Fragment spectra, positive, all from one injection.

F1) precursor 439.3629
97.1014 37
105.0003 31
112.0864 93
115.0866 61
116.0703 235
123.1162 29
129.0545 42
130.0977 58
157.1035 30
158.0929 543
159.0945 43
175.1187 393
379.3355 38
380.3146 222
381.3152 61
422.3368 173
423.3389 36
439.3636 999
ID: Tentatively the lipid FA 18:1 amide of arginine (C24H46N4O3, [M+H]+). RT = 6.6 min.
Peaks:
m/z 439.3636 precursor
m/z 422.3368 C24H44N3O3+ (NH3 lost)
m/z 380.3146 C23H42NO3+ (CH5N3 lost)
m/z 379.3355 C23H43N2O2+ (CH4N2O lost)
m/z 175.1187 C6H15N4O2+
m/z 158.0929 C6H12N3O2+
m/z 130.0977 C5H12N3O+
m/z 129.0545 C6H9O3+
m/z 123.1162 C9H15+
m/z 116.0703 C5H10NO2+
m/z 115.0866 C5H11N2O+
m/z 112.0864 C5H10N3+
m/z 97.1014 C7H13+

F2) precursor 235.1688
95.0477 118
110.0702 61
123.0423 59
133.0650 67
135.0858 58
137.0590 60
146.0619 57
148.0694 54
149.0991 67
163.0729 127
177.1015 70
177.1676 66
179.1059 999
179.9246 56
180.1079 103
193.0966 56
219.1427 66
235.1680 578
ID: C15H23O2+; most likely C15H22O2 as [M+H]+. No structure assigned. RT = 6.6 min.
Peaks:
m/z 235.1680 precursor
m/z 179.1059 C11H15O2+ (C4H8 lost)
m/z 137.0590 C8H9O2+ (C7H14 lost)
m/z 133.0650 C9H9O+ (C6H14O lost)
m/z 123.0423 C7H7O2+ (C8H16 lost)
m/z 95.0477 C6H7O+ (C9H16O lost)

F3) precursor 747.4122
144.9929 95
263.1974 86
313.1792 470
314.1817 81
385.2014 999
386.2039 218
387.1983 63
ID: Best ion formula, uncertain: C36H68NaO10S2+. RT = 6.9 min.
Peaks:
m/z 263.1974 C15H28NaO2+
m/z 144.9929 C3H6NaO3S+

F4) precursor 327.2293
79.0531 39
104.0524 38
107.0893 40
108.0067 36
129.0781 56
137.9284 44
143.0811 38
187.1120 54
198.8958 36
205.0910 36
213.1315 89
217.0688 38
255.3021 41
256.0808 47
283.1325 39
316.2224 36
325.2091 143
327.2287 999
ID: No formula scored well. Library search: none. RT = 7.4 min

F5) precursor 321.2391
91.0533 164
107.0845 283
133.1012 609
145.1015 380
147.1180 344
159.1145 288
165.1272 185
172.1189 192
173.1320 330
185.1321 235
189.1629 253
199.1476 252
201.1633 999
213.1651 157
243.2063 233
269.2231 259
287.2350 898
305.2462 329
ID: Best ion formula, uncertain: C20H33O3+. A better scan would help confirm this. RT = 7.4 min

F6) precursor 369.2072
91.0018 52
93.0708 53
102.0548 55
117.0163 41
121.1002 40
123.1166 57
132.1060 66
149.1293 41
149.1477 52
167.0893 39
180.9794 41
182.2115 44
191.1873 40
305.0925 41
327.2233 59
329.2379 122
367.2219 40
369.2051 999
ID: Best ion formula, uncertain: C18H34NaO4S+. This ion alone may not settle the call. RT = 8.0 min

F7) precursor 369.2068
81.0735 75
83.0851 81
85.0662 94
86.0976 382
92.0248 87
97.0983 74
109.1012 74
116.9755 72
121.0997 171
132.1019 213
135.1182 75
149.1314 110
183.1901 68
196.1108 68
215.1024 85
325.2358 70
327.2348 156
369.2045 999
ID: Small ions: 135.1182 C10H15+, 86.0976 C5H12N+, 83.0851 C6H11+. No formula scored well. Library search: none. RT = 8.0 min

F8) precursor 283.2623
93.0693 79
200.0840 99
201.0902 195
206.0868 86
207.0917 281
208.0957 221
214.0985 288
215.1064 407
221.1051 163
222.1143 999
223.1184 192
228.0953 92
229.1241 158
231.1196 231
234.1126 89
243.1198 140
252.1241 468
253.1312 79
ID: Best ion formula, uncertain: C18H35O2+. A better scan would help confirm this. Some main peaks are unassigned, so the spectrum may be mixed. RT = 8.0 min

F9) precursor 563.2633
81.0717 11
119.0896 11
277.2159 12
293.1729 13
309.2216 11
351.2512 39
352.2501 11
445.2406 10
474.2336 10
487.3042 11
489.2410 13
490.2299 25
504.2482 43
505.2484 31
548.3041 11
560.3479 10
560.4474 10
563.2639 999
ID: Small ions: 81.0717 C6H9+. No formula scored well. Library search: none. RT = 8.1 min

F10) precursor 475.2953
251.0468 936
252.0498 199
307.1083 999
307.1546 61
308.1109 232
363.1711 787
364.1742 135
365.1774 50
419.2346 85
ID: C28H44O4P+; most likely C28H43O4P as [M+H]+. No structure assigned. RT = 8.1 min.
Candidates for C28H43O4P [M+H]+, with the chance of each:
bis(2,4-ditert-butylphenyl) hydrogen phosphate, CC(C)(C)c1ccc(OP(=O)(O)Oc2ccc(C(C)(C)C)cc2C(C)(C)C)c(C(C)(C)C)c1, p=0.30
bis(2,6-ditert-butylphenyl) hydrogen phosphate, CC(C)(C)c1cccc(C(C)(C)C)c1OP(=O)(O)Oc1c(C(C)(C)C)cccc1C(C)(C)C, p=0.07
CC(C)(C)CC(C)(C)c1ccc(OP(=O)(O)Oc2ccc(C(C)(C)CC(C)(C)C)cc2)cc1, p=0.04
bis(3,5-ditert-butylphenyl) hydrogen phosphate, CC(C)(C)c1cc(OP(=O)(O)Oc2cc(C(C)(C)C)cc(C(C)(C)C)c2)cc(C(C)(C)C)c1, p=0.03
none of these, p=0.56
Peaks:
m/z 419.2346 C24H36O4P+ (C4H8 lost)
m/z 363.1711 C20H28O4P+ (C8H16 lost)
m/z 307.1083 C16H20O4P+ (C12H24 lost)

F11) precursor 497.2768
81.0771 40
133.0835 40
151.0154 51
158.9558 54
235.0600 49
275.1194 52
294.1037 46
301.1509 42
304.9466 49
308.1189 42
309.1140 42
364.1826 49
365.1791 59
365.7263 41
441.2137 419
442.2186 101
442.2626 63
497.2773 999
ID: Tentatively bis(2,4-ditert-butylphenyl) hydrogen phosphate, CC(C)(C)c1ccc(OP(=O)(O)Oc2ccc(C(C)(C)C)cc2C(C)(C)C)c(C(C)(C)C)c1 (C28H43O4P, [M+Na]+). This ion alone may not settle the call. RT = 8.1 min.
Peaks:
m/z 497.2773 precursor
m/z 441.2137 C24H35NaO4P+ (C4H8 lost)
m/z 301.1509 C13H27NaO4P+ (C15H16 lost)

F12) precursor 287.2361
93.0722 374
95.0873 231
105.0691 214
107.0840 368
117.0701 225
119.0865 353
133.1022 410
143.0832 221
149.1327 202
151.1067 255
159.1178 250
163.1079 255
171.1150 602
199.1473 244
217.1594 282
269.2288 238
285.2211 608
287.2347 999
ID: Composition C20H31O+; not identified further. RT = 8.1 min.
Peaks:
m/z 287.2347 precursor
m/z 269.2288 C20H29+ (H2O lost)
m/z 217.1594 C15H21O+ (C5H10 lost)
m/z 199.1473 C15H19+ (C5H12O lost)
m/z 171.1150 C13H15+ (C7H16O lost)
m/z 159.1178 C12H15+ (C8H16O lost)
m/z 149.1327 C11H17+ (C9H14O lost)
m/z 133.1022 C10H13+ (C10H18O lost)
m/z 119.0865 C9H11+ (C11H20O lost)
m/z 117.0701 C9H9+ (C11H22O lost)
m/z 107.0840 C8H11+ (C12H20O lost)
m/z 105.0691 C8H9+ (C12H22O lost)
m/z 95.0873 C7H11+ (C13H20O lost)

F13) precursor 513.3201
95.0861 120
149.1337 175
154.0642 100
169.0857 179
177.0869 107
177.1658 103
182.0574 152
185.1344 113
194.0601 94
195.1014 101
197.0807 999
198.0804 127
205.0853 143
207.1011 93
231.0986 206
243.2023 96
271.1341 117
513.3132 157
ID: Small ions: 149.1337 C11H17+, 95.0861 C7H11+. No formula scored well. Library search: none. RT = 8.3 min

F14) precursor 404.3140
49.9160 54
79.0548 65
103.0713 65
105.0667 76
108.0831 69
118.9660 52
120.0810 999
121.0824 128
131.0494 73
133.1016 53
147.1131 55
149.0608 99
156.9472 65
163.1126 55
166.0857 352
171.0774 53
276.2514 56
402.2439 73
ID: Likely Phe-C16:0, CCCCCCCCCCCCCCCC(=O)NC(Cc1ccccc1)C(=O)O or a close isomer (C25H41NO3, [M+H]+). Class: Carboxylic acids and derivatives. RT = 8.5 min.
Candidates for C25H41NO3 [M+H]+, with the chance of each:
Phe-C16:0, CCCCCCCCCCCCCCCC(=O)NC(Cc1ccccc1)C(=O)O, p=0.49
none of these, p=0.51
Peaks:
m/z 276.2514 C15H34NO3+ (C10H8 lost)
m/z 166.0857 C9H12NO2+
m/z 163.1126 C11H15O+
m/z 149.0608 C9H9O2+
m/z 133.1016 C10H13+
m/z 131.0494 C9H7O+
m/z 120.0810 C8H10N+
m/z 79.0548 C6H7+

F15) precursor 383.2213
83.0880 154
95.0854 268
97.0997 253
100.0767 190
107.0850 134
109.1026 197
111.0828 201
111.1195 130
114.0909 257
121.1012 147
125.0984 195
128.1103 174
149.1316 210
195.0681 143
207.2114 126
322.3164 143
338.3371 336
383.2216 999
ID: Small ions: 109.1026 C8H13+, 97.0997 C7H13+. No formula scored well. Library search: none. RT = 8.8 min

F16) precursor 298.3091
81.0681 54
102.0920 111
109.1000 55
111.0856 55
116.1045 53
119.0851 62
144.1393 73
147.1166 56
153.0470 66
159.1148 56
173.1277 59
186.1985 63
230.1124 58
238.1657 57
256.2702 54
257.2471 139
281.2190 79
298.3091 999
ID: Best ion formula, uncertain: C19H40NO+. RT = 9.0 min

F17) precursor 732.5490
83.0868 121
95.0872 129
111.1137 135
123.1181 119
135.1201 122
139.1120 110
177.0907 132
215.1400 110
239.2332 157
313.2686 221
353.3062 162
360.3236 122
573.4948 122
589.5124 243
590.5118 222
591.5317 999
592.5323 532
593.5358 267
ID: Probably PE 35:1, C40H78NO8P, as [M+H]+. RT = 9.0 min.
Peaks:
m/z 592.5323 C37H70NO4+ (C3H9O4P lost)
m/z 591.5317 C38H71O4+ (C2H8NO4P lost)
m/z 353.3062 C22H41O3+
m/z 177.0907 C11H13O2+
m/z 139.1120 C9H15O+
m/z 123.1181 C9H15+
m/z 95.0872 C7H11+
m/z 83.0868 C6H11+

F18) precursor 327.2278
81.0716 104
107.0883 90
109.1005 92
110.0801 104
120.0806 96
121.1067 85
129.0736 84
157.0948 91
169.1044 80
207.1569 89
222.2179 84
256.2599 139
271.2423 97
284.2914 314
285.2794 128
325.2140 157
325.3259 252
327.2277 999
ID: Small ions: 81.0716 C6H9+. No formula scored well. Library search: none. RT = 9.5 min

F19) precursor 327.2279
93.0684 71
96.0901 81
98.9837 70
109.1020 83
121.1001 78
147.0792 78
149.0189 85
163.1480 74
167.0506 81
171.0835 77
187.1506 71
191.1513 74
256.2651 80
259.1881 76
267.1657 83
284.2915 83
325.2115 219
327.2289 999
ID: Best ion formula, uncertain: C20H32NaO2+. This ion alone may not settle the call. RT = 10.1 min

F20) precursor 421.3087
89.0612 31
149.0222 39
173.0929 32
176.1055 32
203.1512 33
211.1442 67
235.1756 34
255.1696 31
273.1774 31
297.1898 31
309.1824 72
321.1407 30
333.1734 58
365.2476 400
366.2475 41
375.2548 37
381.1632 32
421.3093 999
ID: Precursor loses C4H8 to 365.2476. Small ions: 89.0612 C4H9O2+. No formula scored well. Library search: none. RT = 10.2 min

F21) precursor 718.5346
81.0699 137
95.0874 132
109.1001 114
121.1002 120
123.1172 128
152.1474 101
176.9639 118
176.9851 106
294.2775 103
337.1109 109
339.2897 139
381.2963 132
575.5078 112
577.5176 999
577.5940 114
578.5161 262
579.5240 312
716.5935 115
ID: Probably PE 34:1, C39H76NO8P, as [M+H]+. RT = 10.4 min.
Peaks:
m/z 578.5161 C36H68NO4+ (C3H9O4P lost)
m/z 577.5176 C37H69O4+ (C2H8NO4P lost)
m/z 575.5078 C37H67O4+ (C2H10NO4P lost)
m/z 339.2897 C21H39O3+
m/z 294.2775 C19H36NO+
m/z 123.1172 C9H15+
m/z 121.1002 C9H13+
m/z 109.1001 C8H13+
m/z 95.0874 C7H11+
m/z 81.0699 C6H9+

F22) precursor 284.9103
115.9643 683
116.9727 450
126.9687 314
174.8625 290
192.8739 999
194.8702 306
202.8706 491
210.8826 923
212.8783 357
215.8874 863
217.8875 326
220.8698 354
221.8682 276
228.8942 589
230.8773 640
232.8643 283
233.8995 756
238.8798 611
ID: Likely inorganic or metal-containing ion. RT = 10.9 min

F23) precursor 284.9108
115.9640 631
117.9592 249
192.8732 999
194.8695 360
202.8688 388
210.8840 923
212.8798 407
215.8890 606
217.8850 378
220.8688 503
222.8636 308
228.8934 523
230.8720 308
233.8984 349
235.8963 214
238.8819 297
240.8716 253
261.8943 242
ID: Likely inorganic or metal-containing ion. RT = 11.1 min

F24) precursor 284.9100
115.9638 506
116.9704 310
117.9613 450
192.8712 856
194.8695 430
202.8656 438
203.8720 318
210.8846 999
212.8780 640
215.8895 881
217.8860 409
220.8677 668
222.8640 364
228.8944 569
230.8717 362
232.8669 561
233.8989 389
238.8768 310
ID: Likely inorganic or metal-containing ion. RT = 11.2 min

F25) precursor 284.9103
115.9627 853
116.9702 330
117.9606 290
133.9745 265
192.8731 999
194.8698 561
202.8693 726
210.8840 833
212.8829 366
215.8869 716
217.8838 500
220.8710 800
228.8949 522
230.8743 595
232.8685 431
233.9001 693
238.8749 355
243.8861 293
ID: Likely inorganic or metal-containing ion. RT = 11.3 min

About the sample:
Source given for the study: environmental samples
Acquired on: maXis
Preparation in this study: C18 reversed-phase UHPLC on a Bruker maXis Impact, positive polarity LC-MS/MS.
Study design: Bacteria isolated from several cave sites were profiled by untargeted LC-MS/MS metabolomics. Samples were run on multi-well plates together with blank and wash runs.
Material: bacterial isolate
Setting: cave
Study: Cave Bacteria Metabolic Profiling
Repository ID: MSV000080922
